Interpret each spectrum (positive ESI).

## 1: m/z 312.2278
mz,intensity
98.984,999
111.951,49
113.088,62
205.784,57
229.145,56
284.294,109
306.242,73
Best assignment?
Tentative composition C14H35NO4P+. Likely class: Organic phosphoric acids and derivatives. A better scan would help confirm this. Observed at 652 s.
Fragment ions: 98.984 H4O4P+

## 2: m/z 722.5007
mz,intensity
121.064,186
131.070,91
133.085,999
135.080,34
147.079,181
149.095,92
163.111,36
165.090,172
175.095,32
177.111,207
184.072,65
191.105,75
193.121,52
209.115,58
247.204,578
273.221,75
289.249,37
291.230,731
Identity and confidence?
[M+NH4]+ of C37H68O12; a weak lead is CCCCCCCCCc1ccc(OCCOCCOCCOCCOCCOCCOCCOCCOCCOCCOCCO)cc1 or something close to it. Likely class: Phenol ethers. Observed at 779 s.
Candidates for C37H68O12 [M+NH4]+, with the chance of each: CCCCCCCCCc1ccc(OCCOCCOCCOCCOCCOCCOCCOCCOCCOCCOCCO)cc1: 0.28; CCCCCCC(C)(C)c1ccc(OCCOCCOCCOCCOCCOCCOCCOCCOCCOCCOCCO)cc1: 0.05; CCC(C)CCC(CC)c1ccc(OCCOCCOCCOCCOCCOCCOCCOCCOCCOCCOCCO)cc1: 0.05; CCCCCC(C)(CC)c1ccc(OCCOCCOCCOCCOCCOCCOCCOCCOCCOCCOCCO)cc1: 0.04; not listed: 0.58
Fragment ions: 121.064 C8H9O+; 131.070 C6H11O3+; 133.085 C6H13O3+; 147.079 C10H11O+; 149.095 C10H13O+; 165.090 C10H13O2+; 177.111 C8H17O4+; 191.105 C12H15O2+; 193.121 C12H17O2+; 209.115 C12H17O3+; 247.204 C17H27O+; 273.221 C19H29O+; 291.230 C19H31O2+

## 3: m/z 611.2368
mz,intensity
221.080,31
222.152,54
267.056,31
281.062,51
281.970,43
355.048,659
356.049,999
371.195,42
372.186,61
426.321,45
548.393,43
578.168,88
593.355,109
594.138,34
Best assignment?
Reads as siloxane background ion. A better scan would help confirm this. Observed at 678 s.

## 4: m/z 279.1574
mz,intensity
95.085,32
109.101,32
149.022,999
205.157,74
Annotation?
Ion C16H23O4+, likely [M+H]+ of C16H22O4; structure open. Likely class: Benzene and substituted derivatives. Observed at 689 s.
Candidates for C16H22O4 [M+H]+, with the chance of each: Dibutyl phthalate, CCCCOC(=O)c1ccccc1C(=O)OCCCC: 0.30; Diisobutyl phthalate, CC(C)COC(=O)c1ccccc1C(=O)OCC(C)C: 0.07; MEHP, CCCCC(CC)COC(=O)c1ccccc1C(=O)O: 0.05; not listed: 0.58
Fragment ions: 149.022 C8H5O3+; 205.157 C14H21O+ (C2H2O3 lost)

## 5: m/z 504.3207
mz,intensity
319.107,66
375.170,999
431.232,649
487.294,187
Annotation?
Tentative composition C29H47NO4P+. Observed at 720 s.
Candidates for C29H43O4P [M+NH4]+, with the chance of each: CC(C)(C)c1cc2c(c(C(C)(C)C)c1)OP(=O)(O)Oc1c(cc(C(C)(C)C)cc1C(C)(C)C)C2: 0.39; not listed: 0.61
Fragment ions: 319.107 C17H20O4P+; 375.170 C21H28O4P+; 431.232 C25H36O4P+ (C4H11N lost); 487.294 C29H44O4P+ (NH3 lost)

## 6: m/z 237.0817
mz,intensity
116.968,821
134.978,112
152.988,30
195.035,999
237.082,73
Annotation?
Reads as calcium adduct ion (CaC8H21O3S+). Observed at 663 s.

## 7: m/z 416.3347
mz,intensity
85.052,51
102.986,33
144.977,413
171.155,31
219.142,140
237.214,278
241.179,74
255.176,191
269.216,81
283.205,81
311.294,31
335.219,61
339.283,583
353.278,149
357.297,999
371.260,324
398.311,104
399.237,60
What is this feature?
Tentative composition C23H46NO5+. Observed at 683 s.

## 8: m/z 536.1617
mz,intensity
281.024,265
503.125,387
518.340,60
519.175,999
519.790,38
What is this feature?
Reads as siloxane background ion. A better scan would help confirm this. Observed at 685 s.

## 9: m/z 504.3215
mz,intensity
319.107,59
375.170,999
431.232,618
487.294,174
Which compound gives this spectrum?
Tentative composition C29H47NO4P+. Observed at 658 s.
Candidates for C29H43O4P [M+NH4]+, with the chance of each: CC(C)(C)c1cc2c(c(C(C)(C)C)c1)OP(=O)(O)Oc1c(cc(C(C)(C)C)cc1C(C)(C)C)C2: 0.39; not listed: 0.61
Fragment ions: 319.107 C17H20O4P+; 375.170 C21H28O4P+; 431.232 C25H36O4P+ (C4H11N lost); 487.294 C29H44O4P+ (NH3 lost)

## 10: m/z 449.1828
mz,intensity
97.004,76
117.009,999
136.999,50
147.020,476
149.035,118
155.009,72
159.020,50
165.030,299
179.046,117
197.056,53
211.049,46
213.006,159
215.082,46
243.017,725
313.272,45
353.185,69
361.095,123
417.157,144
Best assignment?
Tentative composition C20H35O7P2+. Observed at 728 s.
Fragment ions: 97.004 CH6O3P+; 136.999 C3H6O4P+; 147.020 C5H8O3P+; 149.035 C5H10O3P+; 159.020 C6H8O3P+; 165.030 C5H10O4P+; 179.046 C6H12O4P+; 213.006 C5H11O5P2+; 215.082 C10H16O3P+; 243.017 C6H13O6P2+; 353.185 C19H30O4P+ (CH5O3P lost); 361.095 C15H23O6P2+ (C5H12O lost); 417.157 C19H31O6P2+ (CH4O lost)

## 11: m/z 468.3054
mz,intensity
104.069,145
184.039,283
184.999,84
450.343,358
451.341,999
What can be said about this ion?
Composition C22H47NO7P+; not identified further. A better scan would help confirm this. Some main peaks are unassigned, so the spectrum may be mixed. Observed at 670 s.

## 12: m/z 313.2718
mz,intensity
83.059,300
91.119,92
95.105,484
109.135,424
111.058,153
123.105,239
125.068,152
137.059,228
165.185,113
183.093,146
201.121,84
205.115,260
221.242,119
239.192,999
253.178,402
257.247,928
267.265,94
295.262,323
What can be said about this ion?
Tentative composition C19H37O3+. Some main peaks are unassigned, so the spectrum may be mixed. Observed at 756 s.

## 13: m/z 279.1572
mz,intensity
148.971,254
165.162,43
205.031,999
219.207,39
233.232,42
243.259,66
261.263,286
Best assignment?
Composition C16H23O4+; not identified further. A better scan would help confirm this. Some main peaks are unassigned, so the spectrum may be mixed. Observed at 629 s.

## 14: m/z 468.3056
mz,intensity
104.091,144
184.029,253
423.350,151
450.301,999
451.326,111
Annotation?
Tentative composition C22H47NO7P+. A better scan would help confirm this. Observed at 713 s.

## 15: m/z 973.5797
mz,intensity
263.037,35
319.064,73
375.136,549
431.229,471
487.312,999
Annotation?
Tentative composition C58H87O8P2+. A better scan would help confirm this. Observed at 718 s.
Candidates for C29H43O4P [2M+H]+, with the chance of each: CC(C)(C)c1cc2c(c(C(C)(C)C)c1)OP(=O)(O)Oc1c(cc(C(C)(C)C)cc1C(C)(C)C)C2: 0.30; not listed: 0.70
Fragment ions: 375.136 C27H19O2+; 431.229 C18H41O7P2+

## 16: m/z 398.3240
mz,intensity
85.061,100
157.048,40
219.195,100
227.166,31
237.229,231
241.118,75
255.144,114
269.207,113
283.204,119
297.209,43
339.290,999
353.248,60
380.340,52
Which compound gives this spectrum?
Composition C23H44NO4+; not identified further. A better scan would help confirm this. Observed at 760 s.

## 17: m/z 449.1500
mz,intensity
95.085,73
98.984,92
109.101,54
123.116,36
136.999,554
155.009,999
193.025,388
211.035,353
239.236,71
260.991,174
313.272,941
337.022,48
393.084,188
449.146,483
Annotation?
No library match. No confident formula. Fragments with one fitting formula: 109.101 C8H13+, 95.085 C7H11+. Observed at 645 s.

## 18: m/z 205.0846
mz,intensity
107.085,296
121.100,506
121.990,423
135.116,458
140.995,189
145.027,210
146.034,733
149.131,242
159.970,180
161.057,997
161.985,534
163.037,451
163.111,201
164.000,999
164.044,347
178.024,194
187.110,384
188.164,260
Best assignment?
Tentative composition C12H13O3+. The call may need more than this one scan. Observed at 694 s.

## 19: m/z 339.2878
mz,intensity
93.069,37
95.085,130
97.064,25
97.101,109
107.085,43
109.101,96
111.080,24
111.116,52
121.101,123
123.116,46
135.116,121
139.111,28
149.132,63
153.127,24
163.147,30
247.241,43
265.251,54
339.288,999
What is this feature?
Ion C21H39O3+, likely [M+H-H2O]+ of C21H40O4; structure open. Observed at 768 s.
Fragment ions: 93.069 C7H9+; 95.085 C7H11+; 97.064 C6H9O+; 97.101 C7H13+; 107.085 C8H11+; 109.101 C8H13+; 111.080 C7H11O+; 111.116 C8H15+; 121.101 C9H13+; 123.116 C9H15+; 135.116 C10H15+; 139.111 C9H15O+; 149.132 C11H17+; 153.127 C10H17O+; 163.147 C12H19+; 247.241 C18H31+ (C3H8O3 lost); 265.251 C18H33O+ (C3H6O2 lost); 339.288 C21H39O3+ (precursor)

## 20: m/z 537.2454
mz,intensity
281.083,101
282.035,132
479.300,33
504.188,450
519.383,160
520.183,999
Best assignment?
Reads as siloxane background ion. A better scan would help confirm this. Observed at 758 s.

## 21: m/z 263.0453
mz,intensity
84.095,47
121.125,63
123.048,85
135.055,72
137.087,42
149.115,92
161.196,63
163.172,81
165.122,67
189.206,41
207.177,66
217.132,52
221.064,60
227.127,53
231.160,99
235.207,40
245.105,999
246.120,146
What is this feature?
Tentative composition C13H12O4P+. A better scan would help confirm this. Some main peaks are unassigned, so the spectrum may be mixed. Observed at 706 s.

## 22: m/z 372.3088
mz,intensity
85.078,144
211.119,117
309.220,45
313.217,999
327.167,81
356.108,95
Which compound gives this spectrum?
Tentative composition C21H42NO4+. A better scan would help confirm this. Some main peaks are unassigned, so the spectrum may be mixed. Observed at 682 s.

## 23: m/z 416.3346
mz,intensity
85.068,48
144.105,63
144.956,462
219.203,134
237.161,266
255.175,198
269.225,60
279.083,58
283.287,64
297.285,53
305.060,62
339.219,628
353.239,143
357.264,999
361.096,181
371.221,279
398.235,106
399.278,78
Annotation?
Tentative composition C23H46NO5+. A better scan would help confirm this. Observed at 744 s.

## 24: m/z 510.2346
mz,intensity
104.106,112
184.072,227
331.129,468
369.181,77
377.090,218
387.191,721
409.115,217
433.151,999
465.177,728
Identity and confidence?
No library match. No confident formula. Neutral losses: C2H7N to 465.177. Fragments with one fitting formula: 104.106 C5H14NO+. Observed at 760 s.

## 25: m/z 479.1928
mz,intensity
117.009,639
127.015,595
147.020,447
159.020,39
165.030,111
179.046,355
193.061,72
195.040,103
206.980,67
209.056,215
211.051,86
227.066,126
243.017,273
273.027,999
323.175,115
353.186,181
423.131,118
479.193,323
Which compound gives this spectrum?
Ion C21H37O8P2+, likely [M+H]+ of C21H36O8P2; structure open. Observed at 752 s.
Candidates for C21H36O8P2 [M+H]+, with the chance of each: COP(=O)(OC)OCC1(CO)COP(Oc2ccc(C(C)(C)C)cc2C(C)(C)C)OC1 (in silico): 0.13; not listed: 0.87
Fragment ions: 127.015 C2H8O4P+; 147.020 C5H8O3P+; 165.030 C5H10O4P+; 179.046 C6H12O4P+; 193.061 C7H14O4P+; 195.040 C6H12O5P+; 206.980 C2H9O7P2+; 209.056 C7H14O5P+; 211.051 C10H12O3P+; 243.017 C6H13O6P2+; 273.027 C7H15O7P2+; 323.175 C18H28O3P+; 353.186 C19H30O4P+; 423.131 C17H29O8P2+ (C4H8 lost); 479.193 C21H37O8P2+ (precursor)

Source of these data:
Organism or sample type: Mus musculus
Mass spectrometer: LTQ Orbitrap Velos
Preparation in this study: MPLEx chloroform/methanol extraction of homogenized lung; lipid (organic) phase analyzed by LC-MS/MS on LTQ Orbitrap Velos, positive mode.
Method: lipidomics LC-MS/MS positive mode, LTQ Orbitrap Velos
Time: 7 days
Material: lung
Study: Mouse lung lipidome response to a wild type infectious clone of H7N9 Influenza virus and mutants
Repository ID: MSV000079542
